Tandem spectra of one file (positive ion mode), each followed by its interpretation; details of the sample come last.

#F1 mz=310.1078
(310.1068 999) C18H16NO4+ (precursor)
(293.2110 14)
(286.0872 32)
(283.0790 28)
(282.0762 278) C16H12NO4+ (loss of C2H4)
(239.0892 22)
(238.0864 234) C15H12NO2+ (loss of C3H4O2)
(230.9827 75)
(226.9515 50)
(212.9721 57)
(210.0556 14) C13H8NO2+
Annotation: Ion C18H16NO4+, likely [M+H]+ of C18H15NO4; structure open. This scan alone may not settle the call. It comes off at 2.8 min.
Structure candidates for C18H15NO4 [M+H]+, most likely first: 0.35 ethyl 4-(1,3-dioxo-4H-isoquinolin-2-yl)benzoate, CCOC(=O)c1ccc(N2C(=O)Cc3ccccc3C2=O)cc1; 0.04 ethyl 2-(4-hydroxyphenyl)-4-oxoquinoline-1-carboxylate, CCOC(=O)n1c(-c2ccc(O)cc2)cc(=O)c2ccccc21; 0.61 none of these

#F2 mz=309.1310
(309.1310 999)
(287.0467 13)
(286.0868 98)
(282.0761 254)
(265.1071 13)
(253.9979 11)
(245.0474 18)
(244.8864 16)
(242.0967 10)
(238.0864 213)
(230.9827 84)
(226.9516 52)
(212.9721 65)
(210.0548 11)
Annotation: Ion formula probably C14H22NaO6+. This ion alone may not settle the call. It comes off at 2.8 min.

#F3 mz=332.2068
(314.2185 80)
(313.2163 228)
(309.0731 96)
(296.2099 41)
(295.2064 213)
(291.0652 455)
(287.0578 77)
(286.0593 366)
(268.0492 310)
(268.0272 53)
(239.1440 58)
(231.1387 111) C15H19O2+
(221.1169 70) C13H17O3+
(191.1799 167) C14H23+
(189.1640 140) C14H21+
(149.1324 68) C11H17+
(149.0599 999) C9H9O2+
(147.1169 42) C11H15+
(141.0550 224) C7H9O3+
(135.1171 162) C10H15+
(123.1169 76) C9H15+
(123.0442 141) C7H7O2+
(121.1010 134) C9H13+
(119.0856 78) C9H11+
(113.0598 137) C6H9O2+
(110.1047 42)
(109.1013 348) C8H13+
(107.0857 94) C8H11+
(105.0336 74) C7H5O+
(103.0947 73)
(102.0913 153)
(95.0856 155) C7H11+
(95.0491 162) C6H7O+
(81.0699 141) C6H9+
(69.0699 43) C5H9+
(67.0543 70) C5H7+
Annotation: Ion formula probably C16H30NO6+. This scan alone may not settle the call. It comes off at 2.9 min.

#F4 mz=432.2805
(415.2538 245) C18H39O10+ (loss of NH3)
(177.1123 200) C8H17O4+ from *CCOCCOCCOCCO
(133.0861 631) C6H13O3+ from *CCOCCOCCO
(89.0598 999) C4H9O2+ from *CCOCCO
(87.0441 49) C4H7O2+
Annotation: [M+NH4]+ of C18H38O10, probably Nonaethylene glycol, OCCOCCOCCOCCOCCOCCOCCOCCOCCO. Class: Organooxygen compounds. It comes off at 2.9 min.
Structure candidates for C18H38O10 [M+NH4]+, most likely first: 0.88 Nonaethylene glycol, OCCOCCOCCOCCOCCOCCOCCOCCOCCO; 0.12 none of these

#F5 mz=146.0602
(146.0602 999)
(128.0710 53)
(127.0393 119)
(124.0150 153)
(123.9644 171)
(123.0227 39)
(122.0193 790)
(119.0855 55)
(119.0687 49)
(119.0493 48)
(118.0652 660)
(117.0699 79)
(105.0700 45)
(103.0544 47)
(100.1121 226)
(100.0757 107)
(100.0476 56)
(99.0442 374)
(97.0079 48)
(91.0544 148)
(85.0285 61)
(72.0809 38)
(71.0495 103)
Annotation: Ion formula probably C9H8NO+. Some main peaks are unassigned, so the spectrum may be mixed. It comes off at 2.9 min.

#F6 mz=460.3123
(460.3103 168) C20H46NO10+ (precursor)
(415.2525 369) C18H39O10+ (loss of C2H7N)
(242.0763 49)
(191.0908 41) C8H15O5+
(177.1121 222) C8H17O4+
(147.0650 109) C6H11O4+
(133.0861 798) C6H13O3+
(103.0391 563) C4H7O3+
(89.0597 999) C4H9O2+
(87.0441 152) C4H7O2+
Annotation: [M+NH4]+ of C20H42O10; best candidate, uncertain: PEG-10EO, CCOCCOCCOCCOCCOCCOCCOCCOCCOCCO. Class: Organooxygen compounds. It comes off at 2.9 min.
Structure candidates for C20H42O10 [M+NH4]+, most likely first: 0.53 PEG-10EO, CCOCCOCCOCCOCCOCCOCCOCCOCCOCCO; 0.47 none of these

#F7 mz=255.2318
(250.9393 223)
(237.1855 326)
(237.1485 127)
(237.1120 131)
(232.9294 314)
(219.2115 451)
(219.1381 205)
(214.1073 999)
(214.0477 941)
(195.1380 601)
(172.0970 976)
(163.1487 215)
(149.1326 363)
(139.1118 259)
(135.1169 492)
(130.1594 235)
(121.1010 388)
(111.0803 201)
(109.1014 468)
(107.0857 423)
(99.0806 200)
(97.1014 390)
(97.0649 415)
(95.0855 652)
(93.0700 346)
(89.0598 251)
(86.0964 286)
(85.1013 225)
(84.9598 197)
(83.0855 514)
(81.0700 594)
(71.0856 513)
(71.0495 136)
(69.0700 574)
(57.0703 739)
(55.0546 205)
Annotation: Losses from the precursor: 2 H2O to 219.2115. Small ions: 139.1118 C9H15O+, 111.0803 C7H11O+, 109.1014 C8H13+, 99.0806 C6H11O+, 97.1014 C7H13+, 97.0649 C6H9O+, 95.0855 C7H11+, 89.0598 C4H9O2+, 85.1013 C6H13+, 83.0855 C6H11+, 81.0700 C6H9+, 71.0856 C5H11+, 71.0495 C4H7O+, 69.0700 C5H9+, 57.0703 C4H9+, 55.0546 C4H7+. No formula scored well. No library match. It comes off at 2.9 min.

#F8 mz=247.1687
(247.1681 761) C16H23O2+ (precursor)
(229.0848 517)
(224.9272 567)
(219.1014 108)
(219.0651 150)
(207.0989 129)
(203.1188 571)
(202.1229 119)
(201.1642 101) C15H21+ (loss of CH2O2)
(191.1074 154) C12H15O2+ (loss of C4H8)
(191.0706 281)
(188.1072 109)
(187.1485 435) C14H19+ (loss of C2H4O2)
(173.0966 103) C12H13O+ (loss of C4H10O)
(163.1478 123) C12H19+ (loss of C4H4O2)
(161.0967 98) C11H13O+ (loss of C5H10O)
(159.1168 127) C12H15+ (loss of C4H8O2)
(149.1327 107) C11H17+ (loss of C5H6O2)
(145.1010 247) C11H13+
(144.0809 999)
(135.1170 350) C10H15+
(124.0871 497)
(123.0442 133) C7H7O2+
(121.1011 318) C9H13+
(119.0857 124) C9H11+
(109.1011 376) C8H13+
(107.0856 370) C8H11+
(105.0699 158) C8H9+
(100.1122 112)
(95.0857 370) C7H11+
(93.0700 140) C7H9+
(91.0542 129) C7H7+
(81.0699 362) C6H9+
(69.0702 137) C5H9+
(67.0544 99) C5H7+
(57.0701 111) C4H9+
Annotation: Ion formula probably C16H23O2+. It comes off at 2.9 min.

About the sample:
Instrument: Q Exactive
Study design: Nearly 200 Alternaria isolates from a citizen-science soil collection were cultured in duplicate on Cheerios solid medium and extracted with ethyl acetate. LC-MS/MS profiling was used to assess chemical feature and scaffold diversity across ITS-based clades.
Run type: blank
Method: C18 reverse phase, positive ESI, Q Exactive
Data set: Chemical and Genetic Fungal Diversity
Tags: LCMS, ALTERNARIA
MassIVE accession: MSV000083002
